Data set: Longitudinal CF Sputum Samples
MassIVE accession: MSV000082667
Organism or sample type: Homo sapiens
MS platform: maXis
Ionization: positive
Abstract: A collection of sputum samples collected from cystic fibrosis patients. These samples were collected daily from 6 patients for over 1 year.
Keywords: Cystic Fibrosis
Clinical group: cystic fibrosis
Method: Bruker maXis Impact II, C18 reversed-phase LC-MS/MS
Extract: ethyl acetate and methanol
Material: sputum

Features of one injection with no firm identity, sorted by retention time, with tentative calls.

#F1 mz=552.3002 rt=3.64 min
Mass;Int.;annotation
120.0814;26;C8H10N+
129.1007;27;
130.0837;21;
136.0764;22;C8H10NO+
199.1846;21;
201.1287;39;C14H17O+
218.1480;24;C9H20N3O3+
227.1918;22;
244.1279;26;
258.1456;100;C11H20N3O4+
259.1542;20;
295.1621;55;
297.1591;21;
333.6798;29;
341.1792;41;
343.2334;74;C16H31N4O4+
371.2290;48;
438.2332;60;C20H32N5O6+ (C6H10O2 lost)
468.3601;24;
472.2538;45;C24H34N5O5+ (C2H8O3 lost)
496.3618;27;
535.2856;28;
Tentative composition C26H42N5O8+. A better scan would help confirm this.

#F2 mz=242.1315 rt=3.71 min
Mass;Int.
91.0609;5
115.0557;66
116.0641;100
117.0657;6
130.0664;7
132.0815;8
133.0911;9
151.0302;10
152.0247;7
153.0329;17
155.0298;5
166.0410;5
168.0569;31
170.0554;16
Best structure, with high confidence: threo-Dihydrobupropion, CC(NC(C)(C)C)C(O)c1cccc(Cl)c1 (C13H20ClNO, [M+H]+). Much of the strong signal is not assigned to this ion.

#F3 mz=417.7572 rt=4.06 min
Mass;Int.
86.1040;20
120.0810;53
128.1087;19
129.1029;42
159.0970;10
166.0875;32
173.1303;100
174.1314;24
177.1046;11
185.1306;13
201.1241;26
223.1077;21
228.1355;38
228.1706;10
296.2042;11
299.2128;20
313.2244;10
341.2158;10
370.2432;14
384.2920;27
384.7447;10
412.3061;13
By mass alone: 128.1087 C7H14NO+.

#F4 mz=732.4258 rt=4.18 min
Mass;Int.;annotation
159.0892;11;
167.0816;11;C8H11N2O2+
171.1144;10;C8H15N2O2+
185.0938;16;C8H13N2O3+
201.1267;8;C14H17O+
231.1695;7;C11H23N2O3+
280.1641;9;
298.1776;19;
300.1674;6;
318.1860;7;
372.1867;10;
397.2417;8;
415.2537;100;
416.2567;33;
417.2610;7;
427.2245;9;C24H31N2O5+
562.3259;18;
563.3203;18;
597.3374;9;
598.3292;7;
615.3625;8;
732.4353;18;C36H58N7O9+ precursor
C36H58N7O9+; most likely C36H57N7O9 as [M+H]+. No structure assigned. A better scan would help confirm this.

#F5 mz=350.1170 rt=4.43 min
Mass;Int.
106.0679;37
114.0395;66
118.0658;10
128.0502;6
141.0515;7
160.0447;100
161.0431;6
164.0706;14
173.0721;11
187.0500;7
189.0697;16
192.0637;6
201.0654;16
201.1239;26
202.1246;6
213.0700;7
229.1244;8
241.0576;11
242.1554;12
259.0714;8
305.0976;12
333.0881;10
The ion is C16H20N3O4S+. Much of the strong signal is not assigned to this ion.

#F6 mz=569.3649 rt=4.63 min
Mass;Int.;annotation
129.1030;9;C6H13N2O+
131.1240;7;
201.1234;22;C9H17N2O3+
202.1273;7;
229.1190;30;
229.1562;100;
230.1198;6;
230.1552;12;C15H20NO+
242.1505;18;C11H20N3O3+
327.2379;8;
328.2244;8;
341.2573;8;
342.2046;10;C16H28N3O5+
355.2333;7;
390.2638;7;
440.3229;19;C22H42N5O4+ (C5H7NO3 lost)
441.3293;7;
455.3026;8;
456.3123;19;
469.3091;8;C22H41N6O5+ (C5H8O2 lost)
470.2577;14;C21H36N5O7+ (C6H13N lost)
555.3821;7;
Tentative composition C27H49N6O7+. A better scan would help confirm this.

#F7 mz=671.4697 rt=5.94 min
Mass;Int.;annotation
129.1042;67;C6H13N2O+
130.1063;10;
186.1254;100;
186.1682;4;
187.1293;9;
224.1716;6;C7H22N5O3+
243.1471;11;
268.2293;8;C16H30NO2+
300.2078;5;C18H26N3O+
331.2031;5;
347.2250;7;
435.3358;13;
453.3409;28;
454.3501;6;
538.4246;10;C30H56N3O5+ (C3H7N3O3 lost)
548.4231;12;
549.4133;6;
566.4286;55;C30H56N5O5+ (C3H7NO3 lost)
567.4296;12;
568.4264;5;
653.4625;5;C33H61N6O7+ (H2O lost)
671.4672;55;C33H63N6O8+ precursor
C33H63N6O8+; most likely C33H62N6O8 as [M+H]+. No structure assigned.

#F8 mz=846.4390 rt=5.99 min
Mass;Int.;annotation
86.0944;12;
119.0877;47;
129.1028;8;
157.9395;9;
173.1256;9;
185.1612;9;
201.1232;17;
225.1030;8;
281.1355;30;
282.1477;9;C18H20NO2+
415.2118;86;C24H31O6+
416.2097;24;
429.2144;8;C21H33O9+
437.1938;100;
442.3024;12;C20H44NO9+
590.2667;9;C30H40NO11+
659.3094;8;C35H47O12+ (C13H17N lost)
660.6309;8;
662.3639;8;C39H52NO8+ (C9H12O4 lost)
781.1340;9;
790.9564;10;
844.1249;8;
C48H64NO12+; most likely C24H30O6 as [2M+NH4]+. No structure assigned. This ion alone may not settle the call.

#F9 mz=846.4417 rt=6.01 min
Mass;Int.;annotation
119.0887;13;
135.0823;17;C9H11O+
171.0732;7;
173.1360;6;
184.0882;7;
215.1370;7;
343.2122;7;C18H31O6+
415.2138;58;
416.2112;15;
434.2314;6;C27H32NO4+
437.1938;100;
442.3159;6;
484.2842;6;C32H38NO3+
604.5233;6;
625.3227;5;
704.4238;5;
739.6994;7;
760.3949;9;
813.9966;5;
843.3723;6;
843.6547;12;
843.8748;5;
[2M+NH4]+ of C24H30O6; a weak lead is Austinoneol, C=C1C2(C)CC3=C(C)C4(C=CC(=O)OC4(C)C)CCC3(C)C1(C(=O)OC)C(=O)C2O or something close to it. This ion alone may not settle the call.

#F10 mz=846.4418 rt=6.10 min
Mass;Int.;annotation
84.0829;4;
119.0886;33;
120.0916;8;
129.0596;7;
135.0822;19;C9H11O+
147.0633;7;
255.2002;5;
281.1419;29;
415.2118;97;C24H31O6+
416.2153;35;
437.1918;100;
437.2878;8;
638.3642;5;C37H52NO8+
843.1096;4;
Tentative composition C48H64NO12+. This ion alone may not settle the call.

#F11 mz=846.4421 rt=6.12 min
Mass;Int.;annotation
119.0875;42;
135.0817;14;C9H11O+
281.1404;24;C15H21O5+
415.2108;100;C24H31O6+
416.2151;24;
437.1938;48;
Tentative composition C48H64NO12+. This ion alone may not settle the call.

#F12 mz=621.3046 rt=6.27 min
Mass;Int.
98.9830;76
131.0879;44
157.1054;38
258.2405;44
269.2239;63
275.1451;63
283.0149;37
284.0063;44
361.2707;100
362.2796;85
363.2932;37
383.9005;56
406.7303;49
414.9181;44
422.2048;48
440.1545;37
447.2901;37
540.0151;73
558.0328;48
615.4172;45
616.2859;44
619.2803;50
Tentative composition C29H50O12P+. A better scan would help confirm this. Much of the strong signal is not assigned to this ion.

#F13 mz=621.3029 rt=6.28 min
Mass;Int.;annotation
79.0550;13;C6H7+
91.0560;10;C7H7+
98.9839;11;H4O4P+
110.1055;11;
135.1154;20;C10H15+
161.1293;11;
203.1799;16;C15H23+
204.0871;11;
213.1241;14;C8H22O4P+
274.1149;11;
302.9680;11;
322.2291;14;
361.2742;100;C23H37O3+
362.2779;31;
363.2813;15;
415.9940;12;
426.7303;12;
440.8945;10;
501.7228;13;
540.0024;13;
568.6433;14;
606.2939;10;
Tentatively the lipid LPI 20:4 (C29H49O12P, [M+H]+).

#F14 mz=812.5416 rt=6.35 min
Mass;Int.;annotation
120.9696;5;C2H2O4P+
168.0651;9;C8H10NO3+
184.0746;100;
185.0826;7;C9H13O4+
197.0411;6;
208.0001;32;C5H7NO6P+
215.1355;6;
267.2689;6;C18H35O+
274.0955;8;
294.2899;5;
341.3020;6;C21H41O3+
374.2677;6;C23H36NO3+
505.8699;5;
571.1110;6;
606.5663;5;C42H72NO+
610.5426;6;
627.5367;8;C41H71O4+ (C3H8NO6P lost)
628.5421;10;C37H75NO4P+ (C7H4O6 lost)
629.5452;17;
630.5671;8;
633.6976;5;
667.6028;5;
C44H79NO10P+; most likely C44H78NO10P as [M+H]+. No structure assigned. Class: Glycerophospholipids.

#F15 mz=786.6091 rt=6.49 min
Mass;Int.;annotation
184.0444;5;
184.0752;100;
185.0772;11;
247.2431;5;C18H31+
265.2511;7;C18H33O+
337.2684;7;
352.2842;8;C21H38NO3+
367.2328;4;
421.2763;5;
603.5333;36;
604.5350;10;
605.5482;89;
605.6425;4;
606.5475;13;C38H72NO4+ (C6H13O4P lost)
644.5945;5;
Tentative composition C44H85NO8P+. A better scan would help confirm this.

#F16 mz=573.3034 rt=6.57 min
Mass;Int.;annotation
98.9864;5;
139.0101;6;
155.0059;10;
199.0677;7;
250.9663;5;
257.2495;9;C16H33O2+
277.1743;6;
282.2809;49;
313.2738;100;C19H37O3+
313.3661;7;
314.2775;28;
317.0664;7;C9H18O10P+
318.8882;5;
321.1342;6;C10H26O9P+
322.2802;11;
335.0658;6;
390.8199;6;
393.7848;6;
436.1337;6;
441.2040;6;C22H34O7P+ (C3H16O5 lost)
442.2795;6;
486.2971;6;
Tentatively the lipid LPI 16:0 (C25H49O12P, [M+H]+).

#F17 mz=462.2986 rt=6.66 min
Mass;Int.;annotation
92.0705;6;C3H10NO2+
93.0748;7;
98.0964;7;C6H12N+
135.1171;7;C10H15+
140.1423;16;C9H18N+
190.9404;7;
190.9642;7;
264.2714;6;C18H34N+ (C5H11O6P lost)
270.9309;6;
290.2852;100;C20H36N+ (C3H9O6P lost)
291.2849;18;
300.3133;6;
308.2950;59;C20H38NO+ (C3H7O5P lost)
309.3026;20;
348.9407;12;
357.2741;8;
388.2909;7;
409.1369;7;
444.2815;9;
444.3216;7;
455.2723;6;
462.2943;11;C23H45NO6P+ precursor
Likely the lipid LPE O-18:3 (C23H44NO6P, [M+H]+).

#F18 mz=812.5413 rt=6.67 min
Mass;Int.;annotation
184.0742;100;
207.9987;53;
263.2351;4;C18H31O+
264.2665;4;C18H34N+
265.2799;4;
274.0940;6;C11H16NO7+
341.3019;6;C21H41O3+
391.2220;4;
479.2611;5;
627.5346;11;C41H71O4+ (C3H8NO6P lost)
628.5408;5;
629.5568;5;
630.5338;4;
631.5570;8;
697.3684;5;
767.4474;5;
812.5439;5;C44H79NO10P+ precursor
C44H79NO10P+; most likely C44H78NO10P as [M+H]+. No structure assigned. Class: Glycerophospholipids.

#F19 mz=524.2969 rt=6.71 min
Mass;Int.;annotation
95.0897;8;
97.0663;6;C6H9O+
98.9855;7;H4O4P+
116.0808;7;
120.0829;7;
121.1009;13;C9H13+
123.1179;7;C9H15+
124.1222;6;
133.1004;6;C10H13+
137.0951;10;C9H13O+
175.0959;9;C8H15O4+
184.0741;41;
207.0981;7;
232.9680;8;
339.2891;100;C21H39O3+ (C3H8NO6P lost)
340.2891;18;
341.3057;9;C21H41O3+ (C3H6NO6P lost)
342.3142;9;
352.2895;7;
470.7686;11;
492.3402;7;
517.1616;6;
C24H47NO9P+; most likely C24H46NO9P as [M+H]+. No structure assigned. Class: Glycerophospholipids.

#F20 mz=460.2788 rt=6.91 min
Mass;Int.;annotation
145.9966;6;C2H6NNaO3P+
147.0041;6;
172.9534;4;
176.9926;56;C3H7NaO5P+
177.1327;4;
190.9651;5;
193.9627;5;
198.9630;6;
228.9750;6;
252.9135;7;
266.2839;7;C18H36N+ (C3H8NaO6P lost)
270.9220;5;
284.3023;6;
290.9333;5;
337.2617;7;
358.2820;5;
417.2358;100;C19H39NaO6P+ (C2H5N lost)
418.2459;16;
451.2051;9;
Tentatively the lipid LPE O-16:1 (C21H44NO6P, [M+Na]+).

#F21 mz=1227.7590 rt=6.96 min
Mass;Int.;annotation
204.0892;11;
366.1388;100;C14H24NO10+
367.1417;18;
368.1451;8;
438.2957;11;
441.3053;4;
480.2984;4;C26H42NO7+
480.3347;8;C27H46NO6+
502.3306;7;C33H44NO3+
520.5001;11;
521.5202;13;
538.5231;4;
682.5586;5;
683.5796;5;
724.5341;4;C41H74NO9+
783.5662;4;
821.5307;5;
844.6105;6;C46H86NO12+
846.6205;5;C42H88NO15+
975.5743;5;
Tentative composition C60H111N2O23+. Class: Sphingolipids.
Structure candidates for C60H110N2O23 [M+H]+, most likely first: Gb4Cer d18:1/16:0, CCCCCCCCCCCCCC=CC(O)C(COC1OC(CO)C(OC2OC(CO)C(OC3OC(CO)C(O)C(OC4OC(CO)C(O)C(O)C4NC(C)=O)C3O)C(O)C2O)C(O)C1O)NC(=O)CCCCCCCCCCCCCCC, p=14%; GA1 d18:1/16:0, CCCCCCCCCCCCCC=CC(O)C(COC1OC(CO)C(OC2OC(CO)C(OC3OC(CO)C(O)C(OC4OC(CO)C(O)C(O)C4O)C3NC(C)=O)C(O)C2O)C(O)C1O)NC(=O)CCCCCCCCCCCCCCC, p=9%; GA1 d20:1/14:0, CCCCCCCCCCCCCCCC=CC(O)C(COC1OC(CO)C(OC2OC(CO)C(OC3OC(CO)C(O)C(OC4OC(CO)C(O)C(O)C4O)C3NC(C)=O)C(O)C2O)C(O)C1O)NC(=O)CCCCCCCCCCCCC, p=6%; CCCCCCCCCCCCCC=CC(O)C(COC1OC(CO)C(OC2OC(CO)C(O)C(OC3OC(CO)C(OC4OC(CO)C(O)C(O)C4O)C(O)C3NC(C)=O)C2O)C(O)C1O)NC(=O)CCCCCCCCCCCCCCC, p=4%; CCCCCCCCCCCCCC=CC(O)C(COC1OC(CO)C(OC2OC(CO)C(O)C(OC3OC(CO)C(O)C(OC4OC(CO)C(O)C(O)C4O)C3NC(C)=O)C2O)C(O)C1O)NC(=O)CCCCCCCCCCCCCCC, p=4%; not listed, p=63%

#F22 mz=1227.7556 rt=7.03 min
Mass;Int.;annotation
138.0641;9;
366.1390;100;C14H24NO10+
367.1423;12;
438.2913;5;
508.3679;10;C29H50NO6+
528.1840;5;
528.2231;5;
530.3580;11;
531.3594;5;
682.5702;4;
718.5743;4;
760.5698;7;C45H78NO8+
844.6132;6;C46H86NO12+
1210.7422;6;C60H108NO23+ (NH3 lost)
1211.7798;5;
Tentative composition C60H111N2O23+.
Structure candidates for C60H110N2O23 [M+H]+, most likely first: Gb4Cer d18:1/16:0, CCCCCCCCCCCCCC=CC(O)C(COC1OC(CO)C(OC2OC(CO)C(OC3OC(CO)C(O)C(OC4OC(CO)C(O)C(O)C4NC(C)=O)C3O)C(O)C2O)C(O)C1O)NC(=O)CCCCCCCCCCCCCCC, p=14%; GA1 d18:1/16:0, CCCCCCCCCCCCCC=CC(O)C(COC1OC(CO)C(OC2OC(CO)C(OC3OC(CO)C(O)C(OC4OC(CO)C(O)C(O)C4O)C3NC(C)=O)C(O)C2O)C(O)C1O)NC(=O)CCCCCCCCCCCCCCC, p=10%; GA1 d18:0/32:6, CCCCCCCCCC=CCCCCC(=O)NC(COC1OC(CO)C(OC2OC(CO)C(OC3OC(CO)C(O)C(OC4OC(CO)C(O)C(O)C4O)C3NC(C)=O)C(O)C2O)C(O)C1O)C(O)CCCCCCCCCCCCCCC, p=7%; GA1 d20:0/14:1, CCCCC=CCCCCCCCC(=O)NC(COC1OC(CO)C(OC2OC(CO)C(OC3OC(CO)C(O)C(OC4OC(CO)C(O)C(O)C4O)C3NC(C)=O)C(O)C2O)C(O)C1O)C(O)CCCCCCCCCCCCCCCCC, p=7%; GA1 d18:0/28:5, CCCCCCC=CCCCCCCCC(=O)NC(COC1OC(CO)C(OC2OC(CO)C(OC3OC(CO)C(O)C(OC4OC(CO)C(O)C(O)C4O)C3NC(C)=O)C(O)C2O)C(O)C1O)C(O)CCCCCCCCCCCCCCC, p=5%; not listed, p=57%
